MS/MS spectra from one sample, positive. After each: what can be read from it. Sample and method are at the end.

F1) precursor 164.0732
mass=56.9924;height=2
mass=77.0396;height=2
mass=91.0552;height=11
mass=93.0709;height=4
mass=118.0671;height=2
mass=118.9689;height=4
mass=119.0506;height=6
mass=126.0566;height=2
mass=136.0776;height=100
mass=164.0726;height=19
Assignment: Tentative composition C6H14NO2S+. Another ion of the same compound would help confirm this. It comes off at 4.1 min.

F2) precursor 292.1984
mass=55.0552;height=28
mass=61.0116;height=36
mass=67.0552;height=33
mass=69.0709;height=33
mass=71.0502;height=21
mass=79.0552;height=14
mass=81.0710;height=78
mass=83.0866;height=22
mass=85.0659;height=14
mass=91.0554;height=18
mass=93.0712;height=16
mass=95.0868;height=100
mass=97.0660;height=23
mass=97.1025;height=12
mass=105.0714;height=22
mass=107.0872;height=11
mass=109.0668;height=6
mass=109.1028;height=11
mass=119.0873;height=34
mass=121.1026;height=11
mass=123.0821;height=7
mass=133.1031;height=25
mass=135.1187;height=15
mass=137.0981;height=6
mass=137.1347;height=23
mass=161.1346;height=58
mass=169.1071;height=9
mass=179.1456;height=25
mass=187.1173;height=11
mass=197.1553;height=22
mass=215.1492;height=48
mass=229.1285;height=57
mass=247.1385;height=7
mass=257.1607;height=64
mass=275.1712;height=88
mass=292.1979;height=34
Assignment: Losses from the precursor: NH3 to 275.1712, H2O + NH3 to 257.1607. It comes off at 4.5 min.

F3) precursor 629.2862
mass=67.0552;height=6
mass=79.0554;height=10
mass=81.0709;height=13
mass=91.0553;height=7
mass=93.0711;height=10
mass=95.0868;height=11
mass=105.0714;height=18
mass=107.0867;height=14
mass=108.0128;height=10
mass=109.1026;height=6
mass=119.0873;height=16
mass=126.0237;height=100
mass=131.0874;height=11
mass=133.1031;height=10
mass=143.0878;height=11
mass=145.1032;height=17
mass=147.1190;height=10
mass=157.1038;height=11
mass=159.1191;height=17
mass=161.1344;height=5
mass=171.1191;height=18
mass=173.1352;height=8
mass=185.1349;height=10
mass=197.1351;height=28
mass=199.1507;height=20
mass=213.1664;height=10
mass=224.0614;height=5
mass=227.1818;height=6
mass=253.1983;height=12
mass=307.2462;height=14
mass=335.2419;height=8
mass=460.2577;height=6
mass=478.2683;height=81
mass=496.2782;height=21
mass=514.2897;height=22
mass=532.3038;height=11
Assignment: No confident match or formula. It comes off at 4.7 min.

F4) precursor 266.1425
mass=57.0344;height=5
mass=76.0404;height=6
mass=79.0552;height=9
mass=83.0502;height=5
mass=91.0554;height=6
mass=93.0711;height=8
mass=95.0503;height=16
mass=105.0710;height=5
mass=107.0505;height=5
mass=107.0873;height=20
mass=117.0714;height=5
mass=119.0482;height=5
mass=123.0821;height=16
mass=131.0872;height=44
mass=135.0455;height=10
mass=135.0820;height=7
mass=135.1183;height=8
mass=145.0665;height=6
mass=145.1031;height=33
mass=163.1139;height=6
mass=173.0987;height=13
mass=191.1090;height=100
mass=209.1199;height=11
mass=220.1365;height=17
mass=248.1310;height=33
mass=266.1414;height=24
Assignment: Tentative composition C11H24NO4S+. Another ion of the same compound would help confirm this. It comes off at 4.5 min.

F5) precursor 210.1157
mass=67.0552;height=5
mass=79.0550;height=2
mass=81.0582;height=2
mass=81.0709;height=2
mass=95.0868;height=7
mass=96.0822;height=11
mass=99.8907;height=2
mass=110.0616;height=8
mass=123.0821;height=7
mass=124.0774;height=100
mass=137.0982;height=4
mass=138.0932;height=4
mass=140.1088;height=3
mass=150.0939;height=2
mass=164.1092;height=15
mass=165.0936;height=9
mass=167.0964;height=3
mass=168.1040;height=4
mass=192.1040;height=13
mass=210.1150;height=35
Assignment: Losses from the precursor: H2O to 192.1040, CH2O2 to 164.1092. It comes off at 4.5 min.

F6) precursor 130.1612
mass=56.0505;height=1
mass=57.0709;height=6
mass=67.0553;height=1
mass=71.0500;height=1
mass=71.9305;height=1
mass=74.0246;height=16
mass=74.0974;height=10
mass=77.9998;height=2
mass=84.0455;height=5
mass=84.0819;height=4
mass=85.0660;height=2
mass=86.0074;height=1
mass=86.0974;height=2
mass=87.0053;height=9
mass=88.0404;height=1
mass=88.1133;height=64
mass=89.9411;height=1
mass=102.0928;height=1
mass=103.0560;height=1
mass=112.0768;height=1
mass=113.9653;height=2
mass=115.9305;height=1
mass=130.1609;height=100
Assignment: Losses from the precursor: C3H6 to 88.1133, C4H8 to 74.0974. It comes off at 4.1 min.

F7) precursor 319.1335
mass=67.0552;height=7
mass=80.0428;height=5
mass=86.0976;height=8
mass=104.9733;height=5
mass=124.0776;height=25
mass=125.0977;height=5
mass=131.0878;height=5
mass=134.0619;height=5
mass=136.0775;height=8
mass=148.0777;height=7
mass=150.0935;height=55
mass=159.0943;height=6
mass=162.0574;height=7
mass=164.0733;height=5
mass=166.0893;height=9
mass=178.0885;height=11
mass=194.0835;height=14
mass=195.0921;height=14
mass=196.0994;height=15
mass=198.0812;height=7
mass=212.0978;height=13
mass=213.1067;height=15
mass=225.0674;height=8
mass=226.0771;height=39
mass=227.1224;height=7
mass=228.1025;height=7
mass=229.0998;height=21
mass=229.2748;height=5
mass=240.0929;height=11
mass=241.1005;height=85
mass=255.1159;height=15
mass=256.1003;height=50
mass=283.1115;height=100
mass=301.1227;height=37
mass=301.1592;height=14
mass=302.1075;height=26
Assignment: Tentative composition C13H23N2O5S+. It comes off at 4.3 min.
Fragment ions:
67.0552 = C5H7+
159.0943 = C7H15N2S+
162.0574 = C6H12NO2S+
164.0733 = C6H14NO2S+
166.0893 = C6H16NO2S+
196.0994 = C7H18NO3S+
212.0978 = C10H16N2OS+•
213.1067 = C10H17N2OS+
226.0771 = C10H14N2O2S+•
227.1224 = C11H19N2OS+ (loss of C2H4O4)
229.0998 = C10H17N2O2S+ (loss of C3H6O3)
240.0929 = C11H16N2O2S+•
241.1005 = C11H17N2O2S+ (loss of C2H6O3)
255.1159 = C12H19N2O2S+ (loss of CH2O2 + H2O)
256.1003 = C12H18NO3S+ (loss of CH5NO2)
283.1115 = C13H19N2O3S+ (loss of 2 H2O)
301.1227 = C13H21N2O4S+ (loss of H2O)

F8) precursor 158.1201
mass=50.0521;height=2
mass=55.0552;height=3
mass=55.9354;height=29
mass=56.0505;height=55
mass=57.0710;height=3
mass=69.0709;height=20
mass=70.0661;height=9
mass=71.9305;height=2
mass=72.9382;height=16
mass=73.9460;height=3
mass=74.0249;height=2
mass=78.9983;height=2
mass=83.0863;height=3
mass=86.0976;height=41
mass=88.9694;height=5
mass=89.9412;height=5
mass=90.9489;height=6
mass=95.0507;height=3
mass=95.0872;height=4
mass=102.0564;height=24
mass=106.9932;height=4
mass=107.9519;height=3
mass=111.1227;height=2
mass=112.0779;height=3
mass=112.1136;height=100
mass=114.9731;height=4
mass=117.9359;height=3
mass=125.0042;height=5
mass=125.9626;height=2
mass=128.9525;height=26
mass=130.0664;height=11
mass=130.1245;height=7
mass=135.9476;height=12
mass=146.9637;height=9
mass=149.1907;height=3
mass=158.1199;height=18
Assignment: Losses from the precursor: CH2O2 to 112.1136, C4H8 to 102.0564. It comes off at 4.1 min.

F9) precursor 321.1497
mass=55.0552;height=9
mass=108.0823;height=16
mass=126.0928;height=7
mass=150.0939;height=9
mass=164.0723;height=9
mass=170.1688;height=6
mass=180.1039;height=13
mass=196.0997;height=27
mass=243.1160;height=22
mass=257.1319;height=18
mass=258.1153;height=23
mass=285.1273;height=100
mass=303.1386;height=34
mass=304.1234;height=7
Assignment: Candidate ion formulas, none certain: C13H25N2O5S+ 0.12. Losses from the precursor: H2O to 303.1386, 2 H2O to 285.1273. It comes off at 4.4 min.

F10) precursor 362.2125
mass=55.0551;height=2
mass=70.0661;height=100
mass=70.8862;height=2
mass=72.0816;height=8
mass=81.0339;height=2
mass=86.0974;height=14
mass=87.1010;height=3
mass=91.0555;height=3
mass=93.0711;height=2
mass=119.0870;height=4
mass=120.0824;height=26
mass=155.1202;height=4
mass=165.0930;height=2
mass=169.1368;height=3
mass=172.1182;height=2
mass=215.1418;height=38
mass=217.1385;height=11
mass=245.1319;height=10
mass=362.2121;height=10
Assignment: Tentative composition C16H32N3O4S+. A better scan would help confirm this. It comes off at 4.0 min.
Fragment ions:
70.0661 = C4H8N+
72.0816 = C4H10N+
86.0974 = C5H12N+
215.1418 = C13H17N3+•
245.1319 = C11H21N2O2S+
362.2121 = precursor

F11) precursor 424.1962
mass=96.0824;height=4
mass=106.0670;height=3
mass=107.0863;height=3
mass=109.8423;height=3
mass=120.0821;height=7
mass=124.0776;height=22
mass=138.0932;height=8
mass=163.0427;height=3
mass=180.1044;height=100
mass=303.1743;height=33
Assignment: Tentative composition C21H30NO8+. A better scan would help confirm this. Much of the strong signal is not assigned to this ion. It comes off at 4.4 min.

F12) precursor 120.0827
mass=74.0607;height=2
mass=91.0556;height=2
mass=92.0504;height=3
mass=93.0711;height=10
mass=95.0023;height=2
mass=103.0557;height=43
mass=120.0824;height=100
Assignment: Losses from the precursor: NH3 to 103.0557, HCN to 93.0711. It comes off at 4.3 min.

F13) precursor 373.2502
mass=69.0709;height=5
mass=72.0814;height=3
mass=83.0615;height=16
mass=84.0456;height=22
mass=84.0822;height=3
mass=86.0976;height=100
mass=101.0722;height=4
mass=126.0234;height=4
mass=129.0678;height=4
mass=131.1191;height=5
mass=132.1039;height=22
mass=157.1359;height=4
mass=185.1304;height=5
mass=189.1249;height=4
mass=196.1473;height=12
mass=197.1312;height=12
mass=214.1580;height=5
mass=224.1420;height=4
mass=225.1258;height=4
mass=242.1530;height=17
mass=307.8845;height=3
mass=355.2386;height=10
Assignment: Tentative composition C22H33N2O3+. It comes off at 4.0 min.

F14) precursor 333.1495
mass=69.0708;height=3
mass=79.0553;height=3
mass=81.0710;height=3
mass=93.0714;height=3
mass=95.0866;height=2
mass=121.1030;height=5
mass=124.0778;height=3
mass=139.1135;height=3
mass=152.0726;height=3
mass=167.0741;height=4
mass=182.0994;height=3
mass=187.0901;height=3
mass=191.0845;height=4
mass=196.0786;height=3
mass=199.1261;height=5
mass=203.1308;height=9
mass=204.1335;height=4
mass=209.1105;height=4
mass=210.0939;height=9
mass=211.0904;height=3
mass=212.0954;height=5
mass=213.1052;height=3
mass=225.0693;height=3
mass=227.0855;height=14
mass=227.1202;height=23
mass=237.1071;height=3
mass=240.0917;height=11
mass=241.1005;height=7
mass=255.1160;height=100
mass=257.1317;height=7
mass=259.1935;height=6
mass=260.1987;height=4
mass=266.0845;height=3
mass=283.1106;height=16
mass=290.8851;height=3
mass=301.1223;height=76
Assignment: Tentative composition C22H21O3+. It comes off at 4.7 min.
Fragment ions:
227.0855 = C18H11+
241.1005 = C19H13+ (loss of C3H8O3)
255.1160 = C20H15+ (loss of C2H6O3)
257.1317 = C20H17+ (loss of C2H4O3)
283.1106 = C21H15O+ (loss of CH6O2)
301.1223 = C21H17O2+ (loss of CH4O)

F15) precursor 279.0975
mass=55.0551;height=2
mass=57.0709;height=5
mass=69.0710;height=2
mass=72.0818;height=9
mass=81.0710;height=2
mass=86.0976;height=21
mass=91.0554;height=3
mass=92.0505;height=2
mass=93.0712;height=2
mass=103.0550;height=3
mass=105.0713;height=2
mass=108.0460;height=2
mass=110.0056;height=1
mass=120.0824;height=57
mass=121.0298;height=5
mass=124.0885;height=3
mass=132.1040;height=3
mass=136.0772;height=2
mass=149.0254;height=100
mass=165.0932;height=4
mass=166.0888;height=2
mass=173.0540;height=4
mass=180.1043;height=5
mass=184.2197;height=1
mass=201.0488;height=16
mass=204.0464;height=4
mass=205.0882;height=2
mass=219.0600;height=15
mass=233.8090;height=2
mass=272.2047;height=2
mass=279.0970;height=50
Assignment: Tentative composition C13H15N2O5+. This spectrum alone may not be enough to confirm it. It comes off at 4.3 min.

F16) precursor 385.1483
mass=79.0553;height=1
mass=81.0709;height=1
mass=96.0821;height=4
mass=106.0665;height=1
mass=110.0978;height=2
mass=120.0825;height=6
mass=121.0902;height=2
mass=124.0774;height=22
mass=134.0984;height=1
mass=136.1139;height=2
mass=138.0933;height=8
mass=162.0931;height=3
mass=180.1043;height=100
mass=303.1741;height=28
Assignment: Tentative composition C16H26NaO9+. Another ion of the same compound would help confirm this. Much of the strong signal is not assigned to this ion. It comes off at 4.4 min.

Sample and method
Organism: Mus musculus
Acquired on: Q Exactive
Study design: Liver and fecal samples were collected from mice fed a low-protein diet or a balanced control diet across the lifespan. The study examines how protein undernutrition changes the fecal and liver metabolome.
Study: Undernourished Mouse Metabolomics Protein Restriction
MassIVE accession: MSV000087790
